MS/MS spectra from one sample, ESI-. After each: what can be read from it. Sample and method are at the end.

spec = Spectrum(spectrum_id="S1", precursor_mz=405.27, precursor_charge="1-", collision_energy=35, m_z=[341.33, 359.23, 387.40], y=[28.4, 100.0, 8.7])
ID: Best ion formula, uncertain: C21H41O5S-. The call may need more than this one scan. It comes off at 75.7 min.

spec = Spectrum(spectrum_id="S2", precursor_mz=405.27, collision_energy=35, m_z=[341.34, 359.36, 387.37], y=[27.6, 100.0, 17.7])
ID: Best ion formula, uncertain: C21H41O5S-. The call may need more than this one scan. It comes off at 73.4 min.

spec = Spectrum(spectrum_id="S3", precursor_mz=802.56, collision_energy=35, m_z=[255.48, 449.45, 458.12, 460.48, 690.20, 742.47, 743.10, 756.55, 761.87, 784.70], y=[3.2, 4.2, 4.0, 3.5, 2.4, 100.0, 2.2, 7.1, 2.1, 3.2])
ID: Best ion formula, uncertain: C43H81NO10P-. The call may need more than this one scan. It comes off at 70.9 min.

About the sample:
Acquired on: LTQ-FT (Thermo Fisher Scientific)
Sample: blank injection
Study: LC-MS analysis of parsley
Accession: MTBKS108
